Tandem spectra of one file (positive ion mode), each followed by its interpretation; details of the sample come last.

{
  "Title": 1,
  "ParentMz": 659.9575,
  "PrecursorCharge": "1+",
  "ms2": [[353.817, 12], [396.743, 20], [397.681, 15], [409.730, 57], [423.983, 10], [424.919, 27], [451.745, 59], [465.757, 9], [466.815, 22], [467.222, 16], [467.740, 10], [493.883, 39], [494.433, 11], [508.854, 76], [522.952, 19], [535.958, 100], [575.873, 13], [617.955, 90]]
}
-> Reads as inorganic or metal-containing ion. Estimated probability 0.65. tR 40.7 min.

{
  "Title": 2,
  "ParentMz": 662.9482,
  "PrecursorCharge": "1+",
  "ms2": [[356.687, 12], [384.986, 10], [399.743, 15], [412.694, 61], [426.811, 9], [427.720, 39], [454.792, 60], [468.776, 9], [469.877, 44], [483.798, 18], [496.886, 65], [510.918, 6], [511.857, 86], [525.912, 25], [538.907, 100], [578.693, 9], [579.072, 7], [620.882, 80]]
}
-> Reads as inorganic or metal-containing ion. Estimated probability 0.65. tR 40.7 min.

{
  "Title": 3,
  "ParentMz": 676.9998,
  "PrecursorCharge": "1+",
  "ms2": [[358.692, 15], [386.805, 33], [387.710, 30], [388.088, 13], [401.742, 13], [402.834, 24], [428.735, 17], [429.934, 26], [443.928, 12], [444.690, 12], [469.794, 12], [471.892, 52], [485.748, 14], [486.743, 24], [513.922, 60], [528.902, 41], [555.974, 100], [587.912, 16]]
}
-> Reads as inorganic or metal-containing ion. Estimated probability 0.65. tR 40.7 min.

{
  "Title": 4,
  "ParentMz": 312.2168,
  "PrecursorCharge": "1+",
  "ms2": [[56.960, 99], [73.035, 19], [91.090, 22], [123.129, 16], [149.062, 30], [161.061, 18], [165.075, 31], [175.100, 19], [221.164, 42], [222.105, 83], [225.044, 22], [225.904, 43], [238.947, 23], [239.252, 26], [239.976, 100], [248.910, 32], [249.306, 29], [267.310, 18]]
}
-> Best ion formula, uncertain: C17H30NO4+. Much of the strong signal is not assigned to this ion. tR 40.7 min.

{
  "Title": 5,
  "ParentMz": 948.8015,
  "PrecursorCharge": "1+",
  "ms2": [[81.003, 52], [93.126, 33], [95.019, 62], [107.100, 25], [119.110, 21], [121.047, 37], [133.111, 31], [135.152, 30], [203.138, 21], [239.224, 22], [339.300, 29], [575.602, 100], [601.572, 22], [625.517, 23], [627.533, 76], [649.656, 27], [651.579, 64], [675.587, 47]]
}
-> The ion is C61H106NO6+. Much of the strong signal is not assigned to this ion. tR 40.7 min.

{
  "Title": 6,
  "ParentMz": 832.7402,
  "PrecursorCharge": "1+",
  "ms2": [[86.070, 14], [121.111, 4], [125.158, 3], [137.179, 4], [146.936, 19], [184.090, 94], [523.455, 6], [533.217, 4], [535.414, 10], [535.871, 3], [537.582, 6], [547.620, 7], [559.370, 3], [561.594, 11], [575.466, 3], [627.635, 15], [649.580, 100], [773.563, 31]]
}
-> Best ion formula, uncertain: C52H98NO6+. This scan alone may not settle the call. tR 40.7 min.

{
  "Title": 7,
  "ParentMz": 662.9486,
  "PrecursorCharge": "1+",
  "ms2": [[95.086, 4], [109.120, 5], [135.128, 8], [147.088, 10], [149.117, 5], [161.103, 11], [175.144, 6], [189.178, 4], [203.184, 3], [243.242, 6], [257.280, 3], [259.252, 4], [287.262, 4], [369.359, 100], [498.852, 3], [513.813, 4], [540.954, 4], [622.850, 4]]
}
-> Reads as inorganic or metal-containing ion. This scan alone may not settle the call. Estimated probability 0.78. tR 40.7 min.

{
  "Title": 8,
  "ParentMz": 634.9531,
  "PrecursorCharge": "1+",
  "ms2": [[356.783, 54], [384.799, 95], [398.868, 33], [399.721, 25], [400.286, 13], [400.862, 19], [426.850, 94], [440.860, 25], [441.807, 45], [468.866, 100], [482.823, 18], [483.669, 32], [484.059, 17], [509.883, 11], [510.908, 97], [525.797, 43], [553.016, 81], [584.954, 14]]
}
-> Reads as inorganic or metal-containing ion. Estimated probability 0.65. tR 40.7 min.

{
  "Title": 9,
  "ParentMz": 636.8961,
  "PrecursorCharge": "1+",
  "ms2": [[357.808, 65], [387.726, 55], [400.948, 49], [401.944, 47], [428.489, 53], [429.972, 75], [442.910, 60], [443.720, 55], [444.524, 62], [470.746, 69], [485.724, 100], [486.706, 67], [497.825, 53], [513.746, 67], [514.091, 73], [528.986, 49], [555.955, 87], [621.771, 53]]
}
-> Reads as inorganic or metal-containing ion. Estimated probability 0.65. tR 40.7 min.

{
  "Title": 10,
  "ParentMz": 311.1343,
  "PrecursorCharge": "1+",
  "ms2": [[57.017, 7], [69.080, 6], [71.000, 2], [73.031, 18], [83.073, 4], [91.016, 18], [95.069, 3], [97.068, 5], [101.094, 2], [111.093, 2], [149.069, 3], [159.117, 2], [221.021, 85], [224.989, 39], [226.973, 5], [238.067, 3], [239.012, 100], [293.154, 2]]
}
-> Reads as siloxane background ion. This scan alone may not settle the call. Estimated probability 0.93. tR 40.7 min.

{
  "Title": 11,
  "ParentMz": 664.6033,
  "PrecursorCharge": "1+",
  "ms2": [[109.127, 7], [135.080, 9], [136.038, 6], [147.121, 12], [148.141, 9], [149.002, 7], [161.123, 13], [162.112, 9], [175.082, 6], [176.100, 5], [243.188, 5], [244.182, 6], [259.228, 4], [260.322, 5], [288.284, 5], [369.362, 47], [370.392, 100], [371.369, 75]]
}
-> The ion is C45H78NO2+. This scan alone may not settle the call. Much of the strong signal is not assigned to this ion. tR 40.7 min.

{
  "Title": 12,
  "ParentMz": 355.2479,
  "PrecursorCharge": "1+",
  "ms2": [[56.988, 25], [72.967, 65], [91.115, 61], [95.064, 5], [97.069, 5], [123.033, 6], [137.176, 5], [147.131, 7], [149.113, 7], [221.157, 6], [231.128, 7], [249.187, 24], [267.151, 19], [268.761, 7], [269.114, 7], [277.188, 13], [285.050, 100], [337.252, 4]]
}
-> Reads as siloxane background ion. This scan alone may not settle the call. Estimated probability 0.93. tR 40.7 min.

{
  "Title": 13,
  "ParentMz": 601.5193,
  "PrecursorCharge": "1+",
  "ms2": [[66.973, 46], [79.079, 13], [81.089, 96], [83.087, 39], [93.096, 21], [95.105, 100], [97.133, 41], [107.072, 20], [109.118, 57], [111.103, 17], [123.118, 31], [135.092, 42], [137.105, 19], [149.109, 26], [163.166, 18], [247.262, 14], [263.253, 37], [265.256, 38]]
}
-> Best ion formula, uncertain: C39H69O4+. This scan alone may not settle the call. tR 40.7 min.

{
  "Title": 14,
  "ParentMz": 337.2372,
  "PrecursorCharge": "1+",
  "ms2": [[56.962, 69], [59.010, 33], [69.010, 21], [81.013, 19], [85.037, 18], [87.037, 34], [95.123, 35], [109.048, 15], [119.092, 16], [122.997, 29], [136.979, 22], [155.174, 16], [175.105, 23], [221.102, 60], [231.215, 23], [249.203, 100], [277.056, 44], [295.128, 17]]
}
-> Best ion formula, uncertain: C20H33O4+. Much of the strong signal is not assigned to this ion. tR 40.7 min.

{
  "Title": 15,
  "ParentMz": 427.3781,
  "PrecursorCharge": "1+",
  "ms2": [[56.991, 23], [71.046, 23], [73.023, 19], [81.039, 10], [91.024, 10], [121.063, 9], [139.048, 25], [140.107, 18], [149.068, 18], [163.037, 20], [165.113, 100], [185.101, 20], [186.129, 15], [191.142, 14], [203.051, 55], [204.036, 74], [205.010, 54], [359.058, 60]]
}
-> Best ion formula, uncertain: C26H51O4+. This scan alone may not settle the call. Much of the strong signal is not assigned to this ion. tR 40.7 min.

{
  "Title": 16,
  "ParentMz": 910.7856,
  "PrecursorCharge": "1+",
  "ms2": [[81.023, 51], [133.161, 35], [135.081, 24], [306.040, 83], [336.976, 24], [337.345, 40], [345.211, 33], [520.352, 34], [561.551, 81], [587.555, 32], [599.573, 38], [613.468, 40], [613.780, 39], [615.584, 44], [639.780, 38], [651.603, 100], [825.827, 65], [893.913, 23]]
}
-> The ion is C58H104NO6+. tR 40.7 min.

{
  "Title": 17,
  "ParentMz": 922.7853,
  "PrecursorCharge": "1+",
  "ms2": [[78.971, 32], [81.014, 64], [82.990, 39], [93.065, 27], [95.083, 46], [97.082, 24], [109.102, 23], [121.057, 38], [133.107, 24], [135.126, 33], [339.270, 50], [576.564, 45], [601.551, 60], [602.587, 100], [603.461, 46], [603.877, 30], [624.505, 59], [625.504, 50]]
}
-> The ion is C59H104NO6+. Much of the strong signal is not assigned to this ion. tR 40.7 min.

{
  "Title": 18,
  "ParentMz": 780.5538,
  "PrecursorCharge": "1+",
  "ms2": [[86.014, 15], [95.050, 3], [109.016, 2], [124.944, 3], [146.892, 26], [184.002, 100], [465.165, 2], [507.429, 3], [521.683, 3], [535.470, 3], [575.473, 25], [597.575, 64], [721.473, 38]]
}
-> Likely the lipid PC 36:5 (C44H79NO8P, [M]+). tR 40.7 min.

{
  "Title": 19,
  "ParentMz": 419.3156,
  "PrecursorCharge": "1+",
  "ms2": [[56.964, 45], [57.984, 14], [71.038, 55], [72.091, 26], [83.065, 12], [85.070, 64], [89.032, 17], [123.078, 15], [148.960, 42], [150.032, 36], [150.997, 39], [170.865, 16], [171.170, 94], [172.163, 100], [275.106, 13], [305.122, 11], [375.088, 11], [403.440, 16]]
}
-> Best ion formula, uncertain: C26H43O4+. Much of the strong signal is not assigned to this ion. tR 40.7 min.

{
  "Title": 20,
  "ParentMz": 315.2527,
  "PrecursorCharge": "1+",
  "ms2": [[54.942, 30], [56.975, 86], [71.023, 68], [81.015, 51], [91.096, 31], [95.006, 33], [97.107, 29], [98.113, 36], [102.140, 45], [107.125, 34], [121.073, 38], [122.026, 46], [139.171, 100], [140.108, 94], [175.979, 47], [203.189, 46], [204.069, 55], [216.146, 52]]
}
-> Best ion formula, uncertain: C18H35O4+. This scan alone may not settle the call. Much of the strong signal is not assigned to this ion. tR 40.7 min.

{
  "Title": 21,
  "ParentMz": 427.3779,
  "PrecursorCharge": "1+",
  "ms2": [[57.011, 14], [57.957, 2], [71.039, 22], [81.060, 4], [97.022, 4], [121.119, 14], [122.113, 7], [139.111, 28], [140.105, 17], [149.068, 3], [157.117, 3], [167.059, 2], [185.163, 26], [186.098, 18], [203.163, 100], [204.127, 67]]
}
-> Best ion formula, uncertain: C26H51O4+. Much of the strong signal is not assigned to this ion. tR 40.7 min.

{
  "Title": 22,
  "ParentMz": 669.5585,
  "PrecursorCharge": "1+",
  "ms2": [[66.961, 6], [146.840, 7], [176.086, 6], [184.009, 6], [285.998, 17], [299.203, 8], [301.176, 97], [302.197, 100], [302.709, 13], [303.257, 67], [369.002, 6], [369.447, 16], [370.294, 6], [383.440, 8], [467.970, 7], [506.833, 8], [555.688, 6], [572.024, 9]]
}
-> The ion is C45H74NaO2+. This scan alone may not settle the call. Much of the strong signal is not assigned to this ion. tR 40.7 min.

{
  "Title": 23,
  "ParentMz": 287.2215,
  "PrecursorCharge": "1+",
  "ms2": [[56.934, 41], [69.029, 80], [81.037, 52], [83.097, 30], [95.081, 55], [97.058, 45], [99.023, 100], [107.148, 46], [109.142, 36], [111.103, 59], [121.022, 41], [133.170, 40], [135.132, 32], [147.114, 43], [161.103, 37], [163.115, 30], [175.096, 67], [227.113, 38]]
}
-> Best ion formula, uncertain: C16H31O4+. Much of the strong signal is not assigned to this ion. tR 40.7 min.

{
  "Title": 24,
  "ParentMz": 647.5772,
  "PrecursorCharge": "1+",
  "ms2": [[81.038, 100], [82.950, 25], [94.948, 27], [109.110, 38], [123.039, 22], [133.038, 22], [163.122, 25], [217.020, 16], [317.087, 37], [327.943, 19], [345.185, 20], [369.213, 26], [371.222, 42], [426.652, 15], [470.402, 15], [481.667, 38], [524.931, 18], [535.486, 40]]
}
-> Best ion formula, uncertain: C45H75O2+. Another ion of the same compound would help confirm this. tR 40.7 min.

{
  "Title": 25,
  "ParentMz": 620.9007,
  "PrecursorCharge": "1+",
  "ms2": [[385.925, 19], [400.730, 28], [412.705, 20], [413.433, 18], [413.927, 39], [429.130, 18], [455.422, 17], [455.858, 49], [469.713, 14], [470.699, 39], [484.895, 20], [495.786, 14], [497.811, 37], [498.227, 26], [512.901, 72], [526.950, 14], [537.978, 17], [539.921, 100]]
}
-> Reads as inorganic or metal-containing ion. Estimated probability 0.65. tR 40.7 min.

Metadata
Organism or sample type: Homo sapiens
Acquired on: Orbitrap Eclipse
Study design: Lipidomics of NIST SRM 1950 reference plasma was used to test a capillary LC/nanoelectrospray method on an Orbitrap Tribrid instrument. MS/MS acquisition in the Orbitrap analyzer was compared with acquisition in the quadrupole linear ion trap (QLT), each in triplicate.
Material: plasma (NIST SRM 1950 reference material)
Method: MS/MS in quadrupole linear ion trap
Data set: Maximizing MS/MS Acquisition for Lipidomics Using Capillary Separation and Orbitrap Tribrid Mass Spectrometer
